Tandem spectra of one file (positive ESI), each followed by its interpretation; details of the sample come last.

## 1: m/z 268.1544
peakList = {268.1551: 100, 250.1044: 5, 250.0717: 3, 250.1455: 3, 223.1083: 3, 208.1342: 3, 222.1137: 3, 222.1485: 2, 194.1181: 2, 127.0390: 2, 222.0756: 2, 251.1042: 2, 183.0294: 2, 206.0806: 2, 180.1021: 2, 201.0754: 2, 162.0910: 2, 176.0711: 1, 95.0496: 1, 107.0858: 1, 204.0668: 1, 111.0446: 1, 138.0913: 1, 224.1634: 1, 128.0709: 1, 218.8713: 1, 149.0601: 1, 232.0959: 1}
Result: C14H22NO4+; most likely C14H21NO4 as [M+H]+. No structure assigned. Retention time: 1.2 min.

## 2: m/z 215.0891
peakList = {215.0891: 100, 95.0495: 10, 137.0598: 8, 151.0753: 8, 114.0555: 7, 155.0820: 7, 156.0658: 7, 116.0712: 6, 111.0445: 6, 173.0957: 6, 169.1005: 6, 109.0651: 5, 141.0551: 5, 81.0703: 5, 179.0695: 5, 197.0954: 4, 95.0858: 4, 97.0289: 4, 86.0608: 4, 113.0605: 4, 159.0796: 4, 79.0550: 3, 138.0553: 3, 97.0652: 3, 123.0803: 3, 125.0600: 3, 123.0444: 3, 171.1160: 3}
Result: Best ion formula, uncertain: C8H16NaO5+. This scan alone may not settle the call. Retention time: 1.1 min.

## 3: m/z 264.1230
peakList = {264.1242: (100, "precursor"), 232.1177: 10, 246.1120: 8, 111.0446: (7, "C6H7O2+"), 214.1078: (6, "C10H16NO4+ (loss of C4H2)"), 128.0711: (6, "C6H10NO2+"), 83.0499: (5, "C5H7O+"), 126.0554: (5, "C6H8NO2+"), 84.0450: (5, "C4H6NO+"), 196.0967: (5, "C10H14NO3+ (loss of C4H4O)"), 218.1159: 4, 104.0712: (4, "C4H10NO2+"), 110.0605: (4, "C6H8NO+"), 246.1503: 3, 129.0550: (3, "C6H9O3+"), 85.0291: (3, "C4H5O2+"), 218.0829: 3, 86.0607: (3, "C4H8NO+"), 236.0923: (2, "C12H14NO4+ (loss of C2H4)"), 219.1135: 2, 200.1083: (2, "C13H14NO+ (loss of CH2O2 + H2O)"), 204.1017: (2, "C12H14NO2+ (loss of C2H4O2)"), 130.0868: (2, "C6H12NO2+"), 247.1090: 2, 169.0502: (2, "C8H9O4+ (loss of C6H9N)"), 109.0651: (2, "C7H9O+"), 146.0815: (2, "C6H12NO3+"), 228.1021: (2, "C14H14NO2+ (loss of 2 H2O)")}
Result: Best ion formula, uncertain: C14H18NO4+. Retention time: 1.2 min.

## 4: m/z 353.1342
peakList = {353.1354: (100, "precursor"), 335.1241: (37, "C16H19N2O6+ (loss of H2O)"), 335.0867: 17, 336.1106: 15, 289.1179: (14, "C15H17N2O4+ (loss of CH2O2 + H2O)"), 307.0884: 14, 317.1129: (14, "C16H17N2O5+ (loss of 2 H2O)"), 307.1272: 9, 290.1026: (9, "C15H16NO5+ (loss of CH5NO2)"), 293.1137: (9, "C14H17N2O5+ (loss of C2H4O2)"), 291.0977: (7, "C14H15N2O5+ (loss of C2H6O2)"), 246.1121: 7, 318.1044: 7, 143.0856: (6, "C11H11+"), 243.1023: (6, "C15H15O3+"), 291.1336: (6, "C15H19N2O4+ (loss of CH2O3)"), 110.0606: (6, "C6H8NO+"), 201.0908: (6, "C13H13O2+"), 271.0992: 6, 229.0876: 6, 335.1588: 6, 173.0968: 6, 185.0981: 6, 107.0860: (5, "C8H11+"), 215.0708: (5, "C13H11O3+"), 189.0911: (5, "C12H13O2+"), 261.1132: (5, "C15H17O4+ (loss of CH4N2O3)"), 135.0807: (5, "C9H11O+")}
Result: Best ion formula, uncertain: C16H21N2O7+. Retention time: 1.1 min.

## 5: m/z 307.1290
peakList = {307.1301: (100, "precursor"), 289.1177: 11, 289.1486: 5, 245.1290: (4, "C14H17N2O2+ (loss of CH2O3)"), 261.1223: 4, 289.0814: 4, 87.0448: (4, "C4H7O2+"), 173.0964: 3, 215.1060: 3, 243.1372: 3, 218.1185: (3, "C13H16NO2+ (loss of C2H3NO3)"), 261.1496: 3, 263.1394: (3, "C14H19N2O3+ (loss of CO2)"), 157.1011: (3, "C12H13+"), 187.1111: 3, 244.0978: (3, "C14H14NO3+ (loss of CH5NO2)"), 215.1433: 3, 145.1015: (3, "C11H13+"), 137.0596: (3, "C8H9O2+"), 109.0651: (2, "C7H9O+"), 119.0857: (2, "C9H11+"), 271.1067: 2, 110.0605: (2, "C6H8NO+"), 171.1162: 2, 125.0599: (2, "C7H9O2+"), 203.1062: 2, 201.0907: (2, "C13H13O2+"), 247.1094: (2, "C13H15N2O3+ (loss of C2H4O2)")}
Result: Best ion formula, uncertain: C15H19N2O5+. Retention time: 1.1 min.
Candidates for C15H18N2O5 [M+H]+, with the chance of each: COc1ccc(CCN2C(=O)NC(CCC(=O)O)C2=O)cc1, p=0.29; something else, p=0.71

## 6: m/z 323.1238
peakList = {323.1242: (100, "precursor"), 305.1127: 36, 277.1191: (20, "C14H17N2O4+ (loss of CH2O2)"), 306.0952: 10, 259.1055: (9, "C11H17NO6+•"), 305.1467: 8, 261.1231: (8, "C14H17N2O3+ (loss of CH2O3)"), 263.1001: 6, 232.0970: (6, "C13H14NO3+ (loss of C2H5NO3)"), 260.0925: (6, "C14H14NO4+ (loss of CH5NO2)"), 189.0916: (6, "C12H13O2+"), 291.0970: 5, 305.0741: 5, 306.1397: 5, 216.1025: (5, "C13H14NO2+"), 161.0970: (5, "C11H13O+"), 173.0965: 5, 233.1295: (4, "C13H17N2O2+ (loss of C2H2O4)"), 159.0805: (4, "C11H11O+"), 159.1166: (4, "C12H15+"), 287.1024: (4, "C15H15N2O4+ (loss of 2 H2O)"), 135.0807: (4, "C9H11O+"), 218.0811: (4, "C12H12NO3+"), 185.0956: (4, "C13H13O+"), 288.0880: (4, "C15H14NO5+ (loss of H2O + NH3)"), 111.0447: (4, "C6H7O2+"), 234.1120: 4, 133.0646: (4, "C9H9O+")}
Result: Composition C15H19N2O6+; not identified further. This scan alone may not settle the call. Retention time: 1.7 min.

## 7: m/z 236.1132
peakList = {138.0551: (100, "C7H8NO2+ (loss of C2H10O4)"), 126.0552: (49, "C6H8NO2+"), 144.0657: (28, "C6H10NO3+ (loss of C3H8O3)"), 186.0763: (21, "C8H12NO4+ (loss of CH6O2)"), 168.0657: (19, "C8H10NO3+ (loss of CH8O3)"), 204.0867: (19, "C8H14NO5+ (loss of CH4O)"), 84.0450: (14, "C4H6NO+"), 98.0606: (10, "C5H8NO+"), 218.1019: 8, 96.0451: (6, "C5H6NO+"), 158.0815: (6, "C7H12NO3+ (loss of C2H6O3)"), 99.0446: (5, "C5H7O2+"), 176.0925: (4, "C7H14NO4+ (loss of C2H4O2)"), 116.0710: (4, "C5H10NO2+"), 200.0913: (4, "C9H14NO4+ (loss of 2 H2O)"), 109.0289: 4, 97.0287: 4, 113.0599: 4, 111.0441: 3, 141.0546: 3, 127.0392: 3, 218.0810: 3, 140.0709: 3, 162.0757: 2, 118.0504: 2, 190.0865: 2, 114.0555: 2, 218.1187: 2}
Result: Likely Methyl 2-acetamido-2-deoxy-glucopyranoside, COC1OC(CO)C(O)C(O)C1NC(C)=O or a close isomer (C9H17NO6, [M+H]+). Retention time: 0.9 min.

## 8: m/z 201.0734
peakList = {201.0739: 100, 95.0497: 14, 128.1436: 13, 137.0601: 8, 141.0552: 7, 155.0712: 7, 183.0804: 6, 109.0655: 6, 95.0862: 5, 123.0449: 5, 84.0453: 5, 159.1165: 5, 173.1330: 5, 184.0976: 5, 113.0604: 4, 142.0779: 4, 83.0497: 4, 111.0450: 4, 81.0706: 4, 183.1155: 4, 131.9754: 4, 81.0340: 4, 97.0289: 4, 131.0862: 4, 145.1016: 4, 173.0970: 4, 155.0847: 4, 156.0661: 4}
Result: Best ion formula, uncertain: C7H14NaO5+. Retention time: 1.0 min.

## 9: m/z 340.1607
peakList = {308.1342: (100, "C12H22NO8+ (loss of CH4O)"), 146.0809: (80, "C6H12NO3+"), 323.1207: 62, 322.0944: 55, 290.1230: 50, 132.1021: (40, "C6H14NO2+"), 86.0970: (38, "C5H12N+"), 305.1062: 29, 127.0388: (25, "C6H7O3+"), 294.1031: 21, 277.1178: 21, 322.0569: 20, 323.0876: 20, 276.0876: 19, 304.0815: 19, 97.0292: (18, "C5H5O2+"), 124.0763: (18, "C7H10NO+"), 85.0292: (18, "C4H5O2+"), 162.0760: (17, "C6H12NO4+"), 111.0443: (17, "C6H7O2+"), 322.1256: 17, 110.0605: (16, "C6H8NO+"), 138.0547: (15, "C7H8NO2+"), 159.0810: (14, "C11H11O+"), 305.1401: 14, 114.0554: (14, "C5H8NO2+"), 248.0912: 14, 149.0604: (14, "C9H9O2+")}
Result: C13H26NO9+; most likely C13H25NO9 as [M+H]+. No structure assigned. Retention time: 0.9 min.
Candidates for C13H25NO9 [M+H]+, with the chance of each: Camiglibose, COC1OC(CN2CC(O)C(O)C(O)C2CO)C(O)C(O)C1O, p=0.47; NC1C(OC2CC(CO)C(O)C(O)C2O)OC(CO)C(O)C1O, p=0.03; something else, p=0.50

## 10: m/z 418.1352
peakList = {383.0932: 100, 365.0866: (85, "C17H17O9+ (loss of 2 H2O + NH3)"), 337.0916: (79, "C16H17O8+ (loss of CH7NO3)"), 355.1008: 51, 319.0814: (50, "C16H15O7+ (loss of CH9NO4)"), 365.1243: 49, 347.1132: 46, 383.1352: 41, 319.1182: 40, 401.1025: 38, 337.1282: 35, 301.1071: 31, 291.0864: (30, "C15H15O6+"), 309.0957: 28, 217.0863: (25, "C13H13O3+"), 347.0752: 24, 273.0767: (24, "C15H13O5+"), 245.0813: (22, "C14H13O4+"), 247.0973: (22, "C14H15O4+"), 229.0863: (21, "C14H13O3+"), 275.0916: (21, "C15H15O5+"), 273.1119: (20, "C16H17O4+"), 263.0911: (19, "C14H15O5+"), 233.0813: (18, "C13H13O4+"), 400.1491: 17, 189.0911: (17, "C12H13O2+"), 277.0713: (17, "C14H13O6+"), 259.0966: (17, "C15H15O4+")}
Result: Best ion formula, uncertain: C17H24NO11+. Retention time: 0.7 min.

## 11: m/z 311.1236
peakList = {311.1244: (100, "precursor"), 293.1128: 55, 265.1183: (22, "C13H17N2O4+ (loss of CH2O2)"), 294.0971: (21, "C14H16NO6+ (loss of NH3)"), 275.1037: (17, "C14H15N2O4+ (loss of 2 H2O)"), 209.1178: (14, "C12H17O3+"), 124.0759: (13, "C7H10NO+"), 248.0920: (12, "C13H14NO4+ (loss of CH5NO2)"), 247.1065: 11, 237.1137: (11, "C13H17O4+ (loss of CH2N2O2)"), 276.0871: (11, "C14H14NO5+ (loss of H2O + NH3)"), 204.1021: (10, "C12H14NO2+"), 159.0803: (10, "C11H11O+"), 136.0754: (10, "C8H10NO+"), 266.1031: (10, "C13H16NO5+ (loss of CH3NO)"), 293.1470: 10, 177.0914: (9, "C11H13O2+"), 293.0754: 9, 176.1072: (9, "C11H14NO+"), 222.1123: (9, "C12H16NO3+ (loss of C2H3NO3)"), 220.0974: (8, "C12H14NO3+ (loss of C2H5NO3)"), 249.1234: (8, "C13H17N2O3+ (loss of CH2O3)"), 161.0973: (7, "C11H13O+"), 251.1030: (7, "C12H15N2O4+ (loss of C2H4O2)"), 191.1073: (7, "C12H15O2+"), 163.0751: (7, "C10H11O2+"), 121.0656: (7, "C8H9O+"), 175.0753: (7, "C11H11O2+")}
Result: C14H19N2O6+; most likely C14H18N2O6 as [M+H]+. No structure assigned. Retention time: 1.5 min.

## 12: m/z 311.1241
peakList = {311.1252: (100, "precursor"), 293.1137: (36, "C14H17N2O5+ (loss of H2O)"), 209.1166: 17, 294.1012: 12, 275.1013: 10, 265.1177: 8, 293.1481: 8, 293.0761: 7, 248.0920: (6, "C13H14NO4+ (loss of CH5NO2)"), 110.0604: (6, "C6H8NO+"), 220.0975: (6, "C12H14NO3+ (loss of C2H5NO3)"), 147.0802: (6, "C10H11O+"), 204.1021: (5, "C12H14NO2+"), 161.0959: (5, "C11H13O+"), 266.1006: 5, 247.1083: (5, "C13H15N2O3+ (loss of CH2O2 + H2O)"), 176.1072: (5, "C11H14NO+"), 237.1116: 5, 251.1050: 5, 177.0914: (5, "C11H13O2+"), 276.0861: 5, 145.1018: (4, "C11H13+"), 135.0807: (4, "C9H11O+"), 156.0659: (4, "C7H10NO3+"), 173.0598: (4, "C11H9O2+"), 275.1296: 4, 189.0914: (4, "C12H13O2+"), 133.0658: (4, "C9H9O+")}
Result: C14H19N2O6+; most likely C14H18N2O6 as [M+H]+. No structure assigned. Retention time: 0.9 min.

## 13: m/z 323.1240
peakList = {323.1245: (100, "precursor"), 305.1133: (25, "C15H17N2O5+ (loss of H2O)"), 277.1178: 11, 189.0909: (6, "C12H13O2+"), 102.0919: (6, "C5H12NO+"), 306.0994: 6, 305.1459: 6, 263.1037: (5, "C13H15N2O4+ (loss of C2H4O2)"), 111.0444: (5, "C6H7O2+"), 203.0696: 4, 261.1239: (4, "C14H17N2O3+ (loss of CH2O3)"), 145.1009: (4, "C11H13+"), 287.1013: 4, 110.0605: (4, "C6H8NO+"), 260.0912: 4, 147.0808: (4, "C10H11O+"), 291.0979: (4, "C14H15N2O5+ (loss of CH4O)"), 126.0551: (4, "C6H8NO2+"), 288.0875: (4, "C15H14NO5+ (loss of H2O + NH3)"), 305.0777: 4, 83.0498: (4, "C5H7O+"), 127.0391: (4, "C6H7O3+"), 124.0756: (4, "C7H10NO+"), 109.0653: (3, "C7H9O+"), 95.0496: (3, "C6H7O+"), 259.1326: 3, 235.1090: (3, "C12H15N2O3+ (loss of C3H4O3)"), 137.0598: (3, "C8H9O2+")}
Result: Best ion formula, uncertain: C15H19N2O6+. Retention time: 1.0 min.

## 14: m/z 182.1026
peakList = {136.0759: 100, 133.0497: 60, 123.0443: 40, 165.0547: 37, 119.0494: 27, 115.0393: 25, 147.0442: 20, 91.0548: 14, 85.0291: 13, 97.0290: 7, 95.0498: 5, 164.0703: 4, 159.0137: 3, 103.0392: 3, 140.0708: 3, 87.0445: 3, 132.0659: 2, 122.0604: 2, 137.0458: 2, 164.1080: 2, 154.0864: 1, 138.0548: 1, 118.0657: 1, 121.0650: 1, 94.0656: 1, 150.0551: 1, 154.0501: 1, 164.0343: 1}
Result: C6H16NO5+; most likely C6H12O5 as [M+NH4]+. No structure assigned. Some main peaks are unassigned, so the spectrum may be mixed. Retention time: 0.9 min.

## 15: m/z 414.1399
peakList = {379.1012: 100, 397.1118: 71, 333.0973: (64, "C17H17O7+ (loss of CH7NO3)"), 361.0904: 55, 351.1088: (46, "C17H19O8+ (loss of CH5NO2)"), 287.0916: (37, "C16H15O5+"), 315.0865: (35, "C17H15O6+ (loss of CH9NO4)"), 361.1285: 29, 379.1412: 26, 315.1230: 25, 243.1008: 24, 333.1345: 22, 414.1397: (21, "precursor"), 259.0970: (21, "C15H15O4+"), 271.0966: (19, "C16H15O4+"), 396.1355: 19, 343.0857: 19, 343.1182: 18, 378.1215: 18, 245.0817: (17, "C14H13O4+"), 305.1030: (17, "C16H17O6+"), 287.1281: (16, "C17H19O4+"), 213.0916: (15, "C14H13O2+"), 241.0857: (15, "C15H13O3+"), 269.0806: (15, "C16H13O4+"), 215.1074: (14, "C14H15O2+"), 199.1120: (13, "C14H15O+"), 215.0706: (13, "C13H11O3+")}
Result: C18H24NO10+; most likely C18H20O10 as [M+NH4]+. No structure assigned. Retention time: 0.7 min.

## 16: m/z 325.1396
peakList = {325.1413: (100, "precursor"), 307.1284: (24, "C15H19N2O5+ (loss of H2O)"), 307.0918: 16, 308.1157: 9, 262.1077: (8, "C14H16NO4+ (loss of CH5NO2)"), 289.0813: 8, 279.0969: 7, 307.1635: 7, 263.1028: (6, "C13H15N2O4+ (loss of C2H6O2)"), 290.1025: (6, "C15H16NO5+ (loss of H2O + NH3)"), 279.1322: 6, 261.0856: 6, 261.1192: 6, 289.1166: 6, 209.1177: (5, "C12H17O3+"), 83.0495: (5, "C5H7O+"), 293.1429: 5, 237.1118: (5, "C13H17O4+ (loss of C2H4N2O2)"), 131.0857: (5, "C10H11+"), 215.0710: (5, "C13H11O3+"), 262.0703: 5, 308.0771: 5, 143.0854: (4, "C11H11+"), 152.0708: (4, "C8H10NO2+"), 110.0607: (4, "C6H8NO+"), 264.0863: (4, "C13H14NO5+ (loss of C2H7NO)"), 190.0861: (4, "C11H12NO2+"), 218.1185: (4, "C13H16NO2+")}
Result: Best ion formula, uncertain: C15H21N2O6+. This scan alone may not settle the call. Retention time: 1.1 min.

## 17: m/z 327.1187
peakList = {327.1191: (100, "precursor"), 309.1072: 84, 309.1443: 54, 310.0930: (47, "C14H16NO7+ (loss of NH3)"), 291.0937: 34, 310.1295: 27, 217.0864: (26, "C13H13O3+"), 220.0979: (26, "C12H14NO3+"), 281.1100: 26, 263.0987: 24, 218.0812: (23, "C12H12NO3+"), 175.0759: (21, "C11H11O2+"), 292.0815: (21, "C14H14NO6+ (loss of H2O + NH3)"), 292.1178: 20, 189.0913: (20, "C12H13O2+"), 245.0809: 20, 282.0966: 19, 145.1013: (19, "C11H13+"), 173.0966: 16, 264.0871: (16, "C13H14NO5+ (loss of CH5NO2)"), 221.0804: 16, 105.0702: (16, "C8H9+"), 119.0859: (16, "C9H11+"), 147.0806: (16, "C10H11O+"), 203.1058: 15, 124.0758: (15, "C7H10NO+"), 109.0648: (15, "C7H9O+"), 291.1313: 15}
Result: Composition C14H19N2O7+; not identified further. Retention time: 1.6 min.

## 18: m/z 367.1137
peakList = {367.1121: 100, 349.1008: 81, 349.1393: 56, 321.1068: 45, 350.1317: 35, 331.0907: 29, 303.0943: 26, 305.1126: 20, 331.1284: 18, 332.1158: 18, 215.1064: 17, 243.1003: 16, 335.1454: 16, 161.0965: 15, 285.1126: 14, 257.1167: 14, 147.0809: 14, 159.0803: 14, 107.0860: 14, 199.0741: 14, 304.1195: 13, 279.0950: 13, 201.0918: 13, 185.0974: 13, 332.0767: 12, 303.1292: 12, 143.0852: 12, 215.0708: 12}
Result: Composition C16H19N2O8+; not identified further. This scan alone may not settle the call. Retention time: 1.1 min.

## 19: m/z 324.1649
peakList = {292.1392: (100, "C12H22NO7+ (loss of CH4O)"), 130.0866: (73, "C6H12NO2+"), 87.0447: (37, "C4H7O2+"), 307.1289: 31, 98.0606: (19, "C5H8NO+"), 306.1007: 18, 274.1288: (16, "C12H20NO6+ (loss of CH6O2)"), 306.1410: 16, 307.0919: 16, 278.1048: 15, 112.0762: (13, "C6H10NO+"), 278.1426: 12, 260.1135: (10, "C11H18NO6+ (loss of C2H8O2)"), 127.0396: (10, "C6H7O3+"), 84.0449: (10, "C4H6NO+"), 289.1141: 10, 116.0711: (10, "C5H10NO2+"), 95.0498: (9, "C6H7O+"), 164.0710: (8, "C9H10NO2+"), 262.1070: 8, 111.0447: (8, "C6H7O2+"), 88.0763: (7, "C4H10NO+"), 279.1363: 7, 264.0868: 7, 109.0652: (7, "C7H9O+"), 158.0821: (7, "C7H12NO3+"), 306.0640: 7, 115.0391: (7, "C5H7O3+")}
Result: C13H26NO8+; most likely C13H25NO8 as [M+H]+. No structure assigned. Retention time: 1.3 min.

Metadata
Source given for the study: environmental samples
Instrument: Q Exactive
Preparation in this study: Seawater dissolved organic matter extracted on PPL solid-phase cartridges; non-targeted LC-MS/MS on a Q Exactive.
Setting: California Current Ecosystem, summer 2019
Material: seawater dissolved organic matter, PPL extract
Extract: PPL solid-phase extraction
Title: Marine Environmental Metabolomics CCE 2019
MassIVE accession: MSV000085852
